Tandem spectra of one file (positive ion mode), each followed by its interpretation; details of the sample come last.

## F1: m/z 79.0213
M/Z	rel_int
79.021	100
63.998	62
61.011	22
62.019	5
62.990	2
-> [M+H]+ of C2H6OS: Dimethyl sulfoxide, C[S+](C)[O-]. Estimated probability 0.90. RT 14.1 min.
Candidates for C2H6OS [M+H]+, with the chance of each: 0.90 Dimethyl sulfoxide, C[S+](C)[O-]; 0.10 other
Annotated peaks: 61.011 C2H5S+ (loss of H2O); 79.021 precursor

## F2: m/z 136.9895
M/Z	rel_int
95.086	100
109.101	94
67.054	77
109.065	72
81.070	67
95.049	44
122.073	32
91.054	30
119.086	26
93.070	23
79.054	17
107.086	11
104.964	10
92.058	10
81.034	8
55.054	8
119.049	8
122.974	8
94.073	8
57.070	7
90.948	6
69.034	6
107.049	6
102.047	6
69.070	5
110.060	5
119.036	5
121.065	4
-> Likely iron adduct ion: FeC2H9O3+. A better scan would help confirm this. Estimated probability 0.95. RT 14.3 min.

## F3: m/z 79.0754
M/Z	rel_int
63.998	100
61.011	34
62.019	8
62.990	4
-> Ion formula probably C3H11O2+. This ion alone may not settle the call. RT 14.2 min.

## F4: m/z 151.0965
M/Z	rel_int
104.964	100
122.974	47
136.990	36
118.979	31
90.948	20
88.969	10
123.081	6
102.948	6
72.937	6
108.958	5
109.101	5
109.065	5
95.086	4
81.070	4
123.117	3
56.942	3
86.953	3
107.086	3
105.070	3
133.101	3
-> Ion C6H15O4+, likely [M+H]+ of C6H14O4; structure open. Some main peaks are unassigned, so the spectrum may be mixed. RT 14.2 min.

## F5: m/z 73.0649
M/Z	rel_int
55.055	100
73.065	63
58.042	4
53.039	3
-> Ion C4H9O+, likely [M+H]+ of C4H8O; structure open. Estimated probability 0.95. RT 14.1 min.
Candidates for C4H8O [M+H]+, with the chance of each: 0.47 Butanone, CCC(C)=O; 0.11 2-methylpropanal, CC(C)C=O; 0.42 other
Annotated peaks: 55.055 C4H7+ (loss of H2O); 73.065 precursor

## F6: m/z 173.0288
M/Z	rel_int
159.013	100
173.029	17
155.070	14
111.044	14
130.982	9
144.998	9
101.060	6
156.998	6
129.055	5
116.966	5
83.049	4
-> Small ions: 111.044 C6H7O2+, 101.060 C5H9O2+. No confident formula. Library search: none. RT 14.2 min.

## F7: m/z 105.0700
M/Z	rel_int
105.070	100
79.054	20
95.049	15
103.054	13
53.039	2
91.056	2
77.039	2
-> Ion formula C8H9+; adduct and structure open. RT 14.2 min.

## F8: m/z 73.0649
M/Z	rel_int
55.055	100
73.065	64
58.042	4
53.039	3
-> Ion C4H9O+, likely [M+H]+ of C4H8O; structure open. Estimated probability 0.95. RT 14.3 min.
Candidates for C4H8O [M+H]+, with the chance of each: 0.47 Butanone, CCC(C)=O; 0.11 2-methylpropanal, CC(C)C=O; 0.42 other
Annotated peaks: 55.055 C4H7+ (loss of H2O); 73.065 precursor

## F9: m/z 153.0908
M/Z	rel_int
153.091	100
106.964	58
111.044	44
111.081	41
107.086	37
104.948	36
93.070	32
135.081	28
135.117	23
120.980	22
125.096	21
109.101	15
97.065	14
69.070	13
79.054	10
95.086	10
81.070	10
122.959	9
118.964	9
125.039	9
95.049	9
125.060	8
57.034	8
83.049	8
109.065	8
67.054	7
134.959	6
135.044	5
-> Ion formula C9H13O2+; adduct and structure open. Estimated probability 0.96. RT 14.4 min.
Annotated peaks: 57.034 C3H5O+ (loss of C6H8O); 67.054 C5H7+ (loss of C4H6O2); 69.070 C5H9+ (loss of C4H4O2); 79.054 C6H7+ (loss of C3H6O2); 81.070 C6H9+ (loss of C3H4O2); 83.049 C5H7O+ (loss of C4H6O); 93.070 C7H9+ (loss of C2H4O2); 95.049 C6H7O+ (loss of C3H6O); 95.086 C7H11+ (loss of C2H2O2); 97.065 C6H9O+ (loss of C3H4O); 107.086 C8H11+ (loss of CH2O2); 109.065 C7H9O+ (loss of C2H4O); 109.101 C8H13+ (loss of CO2); 111.044 C6H7O2+ (loss of C3H6); 111.081 C7H11O+ (loss of C2H2O); 125.060 C7H9O2+ (loss of C2H4); 125.096 C8H13O+ (loss of CO); 135.081 C9H11O+ (loss of H2O); 153.091 precursor

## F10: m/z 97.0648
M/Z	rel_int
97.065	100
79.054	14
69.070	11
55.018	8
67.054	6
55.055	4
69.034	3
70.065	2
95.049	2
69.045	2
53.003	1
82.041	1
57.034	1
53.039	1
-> Neutral losses: H2O to 79.054, CO to 69.070, CH2O to 67.054, C3H6 to 55.018. Small ions: 95.049 C6H7O+, 79.054 C6H7+, 69.070 C5H9+, 69.045 C3H5N2+, 69.034 C4H5O+, 67.054 C5H7+, 55.055 C4H7+, 55.018 C3H3O+. No confident formula. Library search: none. RT 14.3 min.

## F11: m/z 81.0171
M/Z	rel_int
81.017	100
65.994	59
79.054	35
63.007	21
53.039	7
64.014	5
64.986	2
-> Neutral losses: H2O to 63.007. No confident formula. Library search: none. RT 14.2 min.

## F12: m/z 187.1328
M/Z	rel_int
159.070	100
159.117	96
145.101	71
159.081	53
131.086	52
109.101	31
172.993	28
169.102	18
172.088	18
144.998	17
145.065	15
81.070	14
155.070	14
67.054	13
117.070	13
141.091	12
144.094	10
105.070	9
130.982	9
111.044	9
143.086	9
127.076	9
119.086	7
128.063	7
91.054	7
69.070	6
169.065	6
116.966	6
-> Ion formula probably C10H19O3+. This ion alone may not settle the call. RT 14.2 min.

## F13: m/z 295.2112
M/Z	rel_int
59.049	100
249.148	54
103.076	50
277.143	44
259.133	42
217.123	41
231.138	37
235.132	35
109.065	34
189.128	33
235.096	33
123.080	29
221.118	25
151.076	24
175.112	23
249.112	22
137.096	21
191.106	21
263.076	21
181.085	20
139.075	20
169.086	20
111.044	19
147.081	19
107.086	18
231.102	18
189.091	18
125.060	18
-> Ion formula C14H31O6+; adduct and structure open. A better scan would help confirm this. RT 14.1 min.

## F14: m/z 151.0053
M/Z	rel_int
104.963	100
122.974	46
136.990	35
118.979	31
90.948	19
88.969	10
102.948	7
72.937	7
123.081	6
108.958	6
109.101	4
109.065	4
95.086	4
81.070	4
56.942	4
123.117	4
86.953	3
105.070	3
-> Reads as inorganic or metal-containing ion. Estimated probability 0.80. RT 14.2 min.

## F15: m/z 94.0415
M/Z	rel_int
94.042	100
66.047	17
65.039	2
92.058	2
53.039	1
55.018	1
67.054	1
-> Neutral losses: CO to 66.047. Small ions: 65.039 C5H5+, 53.039 C4H5+. No confident formula. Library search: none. RT 14.4 min.

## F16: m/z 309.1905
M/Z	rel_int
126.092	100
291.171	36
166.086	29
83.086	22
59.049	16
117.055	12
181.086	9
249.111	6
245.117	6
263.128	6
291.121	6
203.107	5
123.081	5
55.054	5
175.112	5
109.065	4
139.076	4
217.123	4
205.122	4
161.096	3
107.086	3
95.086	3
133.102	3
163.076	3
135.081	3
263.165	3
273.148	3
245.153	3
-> Ion formula C14H29O7+; adduct and structure open. A better scan would help confirm this. Some main peaks are unassigned, so the spectrum may be mixed. RT 14.4 min.

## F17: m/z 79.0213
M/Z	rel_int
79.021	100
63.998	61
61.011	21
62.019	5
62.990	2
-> [M+H]+ of C2H6OS: Dimethyl sulfoxide, C[S+](C)[O-]. Estimated probability 0.90. RT 14.3 min.
Candidates for C2H6OS [M+H]+, with the chance of each: 0.90 Dimethyl sulfoxide, C[S+](C)[O-]; 0.10 other
Annotated peaks: 61.011 C2H5S+ (loss of H2O); 79.021 precursor

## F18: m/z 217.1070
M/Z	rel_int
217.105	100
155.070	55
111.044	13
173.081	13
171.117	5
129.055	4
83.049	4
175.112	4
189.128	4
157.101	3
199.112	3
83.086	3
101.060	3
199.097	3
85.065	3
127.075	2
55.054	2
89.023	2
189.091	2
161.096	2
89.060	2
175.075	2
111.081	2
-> Tentative formulas, best first: C10H17O5+, score 0.87; C9H14N4NaO+, score 0.13. The first would be C10H16O5 as [M+H]+. Under C10H17O5+: fragment formulas: 199.097 C10H15O4+, 173.081 C8H13O4+, 155.070 C8H11O3+, 129.055 C6H9O3+, 127.075 C7H11O2+, 111.044 C6H7O2+, 101.060 C5H9O2+, 85.065 C5H9O+, 83.086 C6H11+, 83.049 C5H7O+. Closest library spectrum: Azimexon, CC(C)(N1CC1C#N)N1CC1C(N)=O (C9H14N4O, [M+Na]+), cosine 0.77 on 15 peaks; too weak to name it. RT 14.2 min.

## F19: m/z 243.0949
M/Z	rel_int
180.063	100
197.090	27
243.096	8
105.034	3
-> [M+H]+ of C8H13F3N2O3; best candidate, uncertain: N(6)-trifluoroacetyl-lysine, NC(CCCCNC(=O)C(F)(F)F)C(=O)O. Likely class: Carboxylic acids and derivatives. Estimated probability 0.63. RT 14.1 min.
Candidates for C8H13F3N2O3 [M+H]+, with the chance of each: 0.63 N(6)-trifluoroacetyl-lysine, NC(CCCCNC(=O)C(F)(F)F)C(=O)O; 0.37 other
Annotated peaks: 180.063 C7H9F3NO+ (loss of CH5NO2); 197.090 C7H12F3N2O+ (loss of CH2O2); 243.096 precursor

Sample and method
Instrument: Q Exactive HF
Preparation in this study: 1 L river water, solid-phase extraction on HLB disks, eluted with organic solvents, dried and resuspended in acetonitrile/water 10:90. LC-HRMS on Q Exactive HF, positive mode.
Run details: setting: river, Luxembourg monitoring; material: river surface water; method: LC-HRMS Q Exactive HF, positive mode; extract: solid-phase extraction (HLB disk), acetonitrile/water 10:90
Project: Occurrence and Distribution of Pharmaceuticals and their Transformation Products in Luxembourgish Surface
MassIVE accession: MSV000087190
